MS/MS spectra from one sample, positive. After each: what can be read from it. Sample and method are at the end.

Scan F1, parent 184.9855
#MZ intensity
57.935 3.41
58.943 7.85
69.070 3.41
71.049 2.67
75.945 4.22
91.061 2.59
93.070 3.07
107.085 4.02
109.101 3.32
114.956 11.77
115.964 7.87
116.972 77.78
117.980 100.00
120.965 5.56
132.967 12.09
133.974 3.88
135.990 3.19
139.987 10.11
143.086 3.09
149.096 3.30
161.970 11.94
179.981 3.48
Likely inorganic or metal-containing ion. (p = 0.80). It comes off at 349 s.

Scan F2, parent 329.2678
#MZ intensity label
55.054 23.93 C4H7+
67.054 51.12 C5H7+
69.070 33.28 C5H9+
79.054 28.74 C6H7+
81.070 66.36 C6H9+
83.085 12.04 C6H11+
93.070 31.79 C7H9+
95.085 53.17 C7H11+
97.101 12.47 C7H13+
107.085 22.34 C8H11+
109.101 30.64 C8H13+
121.101 24.06 C9H13+
123.117 10.18 C9H15+
133.101 9.47 C10H13+
135.117 10.39 C10H15+
147.117 9.73 C11H15+
261.221 11.10 C18H29O+ (CH8O3 lost)
275.200 25.78
279.231 59.47 C18H31O2+ (CH6O2 lost)
293.211 100.00
297.242 9.92 C18H33O3+ (CH4O lost)
311.222 18.90
C19H37O4+; most likely C19H36O4 as [M+H]+. No structure assigned. (p = 0.84). It comes off at 369 s.

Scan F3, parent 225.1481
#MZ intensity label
55.054 4.12 C4H7+
57.070 5.55 C4H9+
58.065 4.84
60.081 3.04
61.040 6.07
79.054 7.18 C6H7+
80.057 3.87
81.070 4.39 C6H9+
83.085 5.84 C6H11+
91.065 3.26
92.058 2.94
93.070 18.42 C7H9+
94.073 9.38
95.086 3.23 C7H11+
100.112 10.61
109.065 4.27 C7H9O+
121.065 6.51 C8H9O+
143.118 4.47
165.054 8.14
166.058 7.42
210.125 5.40 C12H18O3+•
225.149 100.00 C13H21O3+ (precursor)
C13H21O3+; most likely C13H20O3 as [M+H]+. No structure assigned. (p = 0.82). It comes off at 359 s.

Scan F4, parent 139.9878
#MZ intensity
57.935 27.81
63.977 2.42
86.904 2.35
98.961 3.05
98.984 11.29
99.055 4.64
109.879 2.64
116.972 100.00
Likely inorganic or metal-containing ion. A better scan would help confirm this. (p = 0.78). It comes off at 372 s.

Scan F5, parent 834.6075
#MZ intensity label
81.070 4.49 C6H9+
91.060 3.87
93.070 5.13 C7H9+
105.070 6.95 C8H9+
107.085 6.45 C8H11+
119.085 4.62 C9H11+
121.101 4.65 C9H13+
133.101 6.41 C10H13+
145.101 6.08 C11H13+
147.116 6.07 C11H15+
157.101 4.32 C12H13+
159.117 6.25 C12H15+
185.132 4.84 C14H17+
199.147 5.19 C15H19+
213.164 8.23 C16H21+
245.153 5.08 C16H21O2+
254.202 4.18
337.252 5.55 C24H33O+
355.262 100.00 C24H35O2+
373.273 64.75 C24H37O3+
391.282 4.39 C24H39O4+
426.320 22.74 C24H44NO5+
[2M+NH4]+ of C24H40O5; best candidate, uncertain: cholic acid, CC(CCC(=O)O)C1CCC2C3C(O)CC4CC(O)CCC4(C)C3CC(O)C12C. Another ion of the same compound would help confirm this. (p = 0.53). It comes off at 367 s.

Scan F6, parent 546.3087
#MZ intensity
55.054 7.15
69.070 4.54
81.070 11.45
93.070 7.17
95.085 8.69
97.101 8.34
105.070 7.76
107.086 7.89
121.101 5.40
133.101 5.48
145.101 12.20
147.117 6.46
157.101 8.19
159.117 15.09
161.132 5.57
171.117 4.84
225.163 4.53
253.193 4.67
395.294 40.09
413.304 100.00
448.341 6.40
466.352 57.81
Composition C27H48NO8S+; not identified further. It comes off at 378 s.

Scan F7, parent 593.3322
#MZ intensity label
96.081 2.47
120.081 4.13 C8H10N+
121.089 2.56
124.076 22.02 C7H10NO+
136.076 5.69 C8H10NO+
138.091 6.13 C8H12NO+
164.070 6.60 C9H10NO2+
180.102 100.00 C10H14NO2+
211.123 2.55
271.145 2.34
285.159 6.82 C17H21N2O2+
303.170 47.07 C17H23N2O3+
343.165 14.32 C19H23N2O4+
344.172 22.80 C19H24N2O4+•
468.249 8.37 C26H34N3O5+
593.332 19.87 C33H45N4O6+ (precursor)
Likely Urobilinogen, CCC1=C(C)C(Cc2[nH]c(Cc3[nH]c(CC4NC(=O)C(C)=C4CC)c(C)c3CCC(=O)O)c(CCC(=O)O)c2C)NC1=O (C33H44N4O6, [M+H]+). (p = 0.71). It comes off at 366 s.
Candidates for C33H44N4O6 [M+H]+, with the chance of each: Urobilinogen, CCC1=C(C)C(Cc2[nH]c(Cc3[nH]c(CC4NC(=O)C(C)=C4CC)c(C)c3CCC(=O)O)c(CCC(=O)O)c2C)NC1=O, p=71%; CCC1=C(C)C(Cc2[nH]c(Cc3[nH]c(CC4NC(=O)C(CC)=C4C)c(C)c3CCC(=O)O)c(CCC(=O)O)c2C)NC1=O, p=6%; not listed, p=23%

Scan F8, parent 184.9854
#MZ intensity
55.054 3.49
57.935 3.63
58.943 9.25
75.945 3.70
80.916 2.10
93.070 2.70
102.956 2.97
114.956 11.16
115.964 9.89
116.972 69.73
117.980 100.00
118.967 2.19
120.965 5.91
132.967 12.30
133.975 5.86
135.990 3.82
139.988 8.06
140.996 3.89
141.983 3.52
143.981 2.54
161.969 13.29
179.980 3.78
Likely inorganic or metal-containing ion. (p = 0.80). It comes off at 375 s.

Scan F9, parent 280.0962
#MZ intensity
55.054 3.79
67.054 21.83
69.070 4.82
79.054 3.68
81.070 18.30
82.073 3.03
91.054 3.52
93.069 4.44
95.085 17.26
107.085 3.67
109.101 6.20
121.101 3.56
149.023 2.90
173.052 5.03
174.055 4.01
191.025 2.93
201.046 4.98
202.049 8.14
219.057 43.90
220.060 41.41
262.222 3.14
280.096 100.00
Neutral losses: C6H6 to 202.049. Small ions: 121.101 C9H13+, 109.101 C8H13+, 107.085 C8H11+, 95.085 C7H11+, 93.069 C7H9+, 91.054 C7H7+, 81.070 C6H9+, 79.054 C6H7+, 69.070 C5H9+, 67.054 C5H7+, 55.054 C4H7+. No formula scored well. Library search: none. It comes off at 355 s.

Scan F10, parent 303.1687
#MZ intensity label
57.070 5.87 C4H9+
67.054 2.53
70.065 3.52
73.028 16.30 C3H5O2+
79.054 3.27
81.070 4.83 C6H9+
88.076 7.81 C4H10NO+
95.085 3.49
96.081 6.12 C6H10N+
102.091 2.48
110.096 3.85
120.081 8.12 C8H10N+
121.089 6.46
124.076 30.30 C7H10NO+
138.091 9.71 C8H12NO+
162.091 2.41
180.102 100.00 C10H14NO2+
231.252 2.24
243.149 2.74
256.263 5.09
257.267 2.88
303.169 12.57 C17H23N2O3+ (precursor)
C17H23N2O3+; most likely C17H22N2O3 as [M+H]+. No structure assigned. (p = 0.75). It comes off at 362 s.

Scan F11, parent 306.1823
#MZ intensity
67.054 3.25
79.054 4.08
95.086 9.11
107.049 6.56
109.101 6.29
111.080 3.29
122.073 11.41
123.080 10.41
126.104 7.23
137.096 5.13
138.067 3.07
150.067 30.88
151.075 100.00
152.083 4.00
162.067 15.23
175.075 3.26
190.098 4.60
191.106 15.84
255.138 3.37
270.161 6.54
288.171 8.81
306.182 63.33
Small ions: 137.096 C9H13O+, 123.080 C8H11O+, 109.101 C8H13+, 107.049 C7H7O+, 95.086 C7H11+. Formula candidates: C14H29NO4P+ (100% of fragment height). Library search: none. It comes off at 376 s.

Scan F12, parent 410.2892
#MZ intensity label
55.054 3.55
62.060 5.70 C2H8NO+
67.054 4.55 C5H7+
69.070 2.65
70.065 2.93
79.054 2.80
81.070 8.84 C6H9+
93.070 3.14
95.086 2.62
105.070 2.39
109.065 9.00 C7H9O+
110.926 2.08
112.977 2.92
121.102 2.95
137.060 100.00 C8H9O2+
149.060 2.37
163.075 36.04 C10H11O2+
177.091 12.24 C11H13O2+
289.217 2.87
317.210 38.40 C20H29O3+ (C3H11NO2 lost)
349.237 41.09 C21H33O4+ (C2H7NO lost)
Composition C23H40NO5+; not identified further. A better scan would help confirm this. (p = 0.94). It comes off at 348 s.

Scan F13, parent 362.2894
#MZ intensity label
55.054 32.67 C4H7+
67.054 88.43 C5H7+
69.070 15.92 C5H9+
71.085 23.13 C5H11+
79.054 20.04 C6H7+
81.070 47.56 C6H9+
83.085 22.20 C6H11+
93.070 27.42 C7H9+
95.085 19.04 C7H11+
97.101 26.32 C7H13+
99.080 16.17 C6H11O+
107.085 27.00 C8H11+
109.101 87.30 C8H13+
125.096 24.82 C8H13O+
155.106 18.47 C9H15O2+
173.117 100.00 C9H17O3+
187.133 82.23 C10H19O3+
195.138 18.70 C12H19O2+
203.128 35.40 C10H19O4+
227.164 15.03
277.216 46.22 C18H29O2+ (CH11NO3 lost)
309.242 22.66 C19H33O3+ (2 H2O + NH3 lost)
C19H40NO5+; most likely C19H36O5 as [M+NH4]+. No structure assigned. (p = 0.99). It comes off at 377 s.

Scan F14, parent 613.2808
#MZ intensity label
81.070 10.13 C6H9+
93.070 9.88 C7H9+
105.070 9.30 C8H9+
107.085 10.07 C8H11+
119.085 9.58 C9H11+
126.022 65.97 C2H8NO3S+
145.101 8.77 C11H13+
157.101 10.10 C12H13+
159.117 14.03 C12H15+
162.055 12.90 C9H8NO2+
185.133 11.47 C14H17+
199.148 11.55 C15H19+
208.062 23.06
209.132 17.59
213.163 9.59 C16H21+
227.143 15.32 C16H19O+
319.242 20.29
337.251 35.67
462.267 100.00
480.277 55.71
498.288 41.55
516.297 17.52 C26H46NO7S+ (H3NO3S lost)
Composition C26H49N2O10S2+; not identified further. (p = 0.97). It comes off at 370 s.

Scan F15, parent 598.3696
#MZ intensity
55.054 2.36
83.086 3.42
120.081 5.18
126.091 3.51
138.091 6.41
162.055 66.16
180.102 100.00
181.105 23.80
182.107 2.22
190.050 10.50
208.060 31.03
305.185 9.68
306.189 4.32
Small ions: 138.091 C8H12NO+, 120.081 C8H10N+. No formula scored well. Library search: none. It comes off at 368 s.

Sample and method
Sample origin: Mus musculus
Instrument: Q Exactive
Material: feces
Genotype: wild type
Extract: 70% methanol
Data set: BAAT knockout mouse metabolome
Keywords: Mouse, bile acid, BAAT
MassIVE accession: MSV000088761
